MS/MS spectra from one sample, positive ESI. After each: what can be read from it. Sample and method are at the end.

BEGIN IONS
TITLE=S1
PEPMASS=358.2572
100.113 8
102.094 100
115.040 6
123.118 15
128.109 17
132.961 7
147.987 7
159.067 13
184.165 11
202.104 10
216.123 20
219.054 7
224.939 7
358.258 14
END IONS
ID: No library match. No formula scored well. Small ions: 123.118 C9H15+, 115.040 C5H7O3+, 100.113 C6H14N+. It comes off at 3.7 min.

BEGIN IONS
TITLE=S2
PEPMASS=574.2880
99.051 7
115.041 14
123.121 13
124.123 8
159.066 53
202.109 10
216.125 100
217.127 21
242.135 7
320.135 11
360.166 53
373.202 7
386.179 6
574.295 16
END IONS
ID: Ion formula probably C27H44NO12+. A better scan would help confirm this. (p = 0.72). It comes off at 3.8 min.
Annotated peaks: 574.295 C27H44NO12+ (precursor); 360.166 C16H26NO8+; 320.135 C13H22NO8+; 216.125 C10H18NO4+; 202.109 C9H16NO4+; 159.066 C7H11O4+

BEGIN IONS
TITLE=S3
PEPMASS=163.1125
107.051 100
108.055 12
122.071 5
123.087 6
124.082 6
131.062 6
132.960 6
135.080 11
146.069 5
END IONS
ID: Ion formula probably C11H15O+. Possibly formed in the source. Much of the strong signal is not assigned to this ion. It comes off at 6.4 min.

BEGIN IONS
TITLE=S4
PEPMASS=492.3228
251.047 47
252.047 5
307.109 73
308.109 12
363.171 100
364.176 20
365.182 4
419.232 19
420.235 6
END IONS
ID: The ion is C28H47NO4P+. This ion alone may not settle the call. It comes off at 7.0 min.

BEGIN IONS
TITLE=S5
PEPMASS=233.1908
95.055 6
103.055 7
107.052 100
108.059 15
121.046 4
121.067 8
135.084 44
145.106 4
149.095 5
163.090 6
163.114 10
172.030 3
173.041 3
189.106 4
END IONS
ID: Ion formula probably C16H25O+. The call may need more than this one scan. Much of the strong signal is not assigned to this ion. It comes off at 7.5 min.

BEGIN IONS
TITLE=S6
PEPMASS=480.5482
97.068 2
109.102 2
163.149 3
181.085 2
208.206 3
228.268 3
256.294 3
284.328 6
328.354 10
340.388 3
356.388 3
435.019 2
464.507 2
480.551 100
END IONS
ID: Ion formula probably C33H70N+. It comes off at 8.8 min.

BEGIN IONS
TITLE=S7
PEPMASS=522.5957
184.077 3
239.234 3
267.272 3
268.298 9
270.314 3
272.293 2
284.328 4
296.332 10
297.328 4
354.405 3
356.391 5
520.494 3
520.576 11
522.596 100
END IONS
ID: Ion formula probably C36H76N+. It comes off at 9.3 min.

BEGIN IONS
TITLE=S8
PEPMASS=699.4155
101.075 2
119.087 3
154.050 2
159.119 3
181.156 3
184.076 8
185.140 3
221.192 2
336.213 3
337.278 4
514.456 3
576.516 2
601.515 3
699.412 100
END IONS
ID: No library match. No formula scored well. It comes off at 9.4 min.

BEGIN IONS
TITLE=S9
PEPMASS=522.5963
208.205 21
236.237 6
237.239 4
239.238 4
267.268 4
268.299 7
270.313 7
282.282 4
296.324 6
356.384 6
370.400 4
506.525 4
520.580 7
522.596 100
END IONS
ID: Ion formula probably C36H76N+. It comes off at 9.9 min.

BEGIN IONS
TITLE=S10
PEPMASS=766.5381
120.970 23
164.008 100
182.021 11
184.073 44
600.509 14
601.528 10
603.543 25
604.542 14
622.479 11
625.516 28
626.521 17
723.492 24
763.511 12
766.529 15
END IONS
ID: Ion formula probably C43H77NO8P+. Class: Glycerophospholipids. (p = 0.58). It comes off at 10.1 min.
Annotated peaks: 184.073 C5H15NO4P+; 182.021 C8H6O5+•

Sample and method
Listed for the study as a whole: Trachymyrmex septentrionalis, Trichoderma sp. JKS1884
Mass spectrometer: maXis
Extract: dichloromethane:methanol 2:1
Time: day 4
Treatment: untreated (dry)
Material: ants
Dataset: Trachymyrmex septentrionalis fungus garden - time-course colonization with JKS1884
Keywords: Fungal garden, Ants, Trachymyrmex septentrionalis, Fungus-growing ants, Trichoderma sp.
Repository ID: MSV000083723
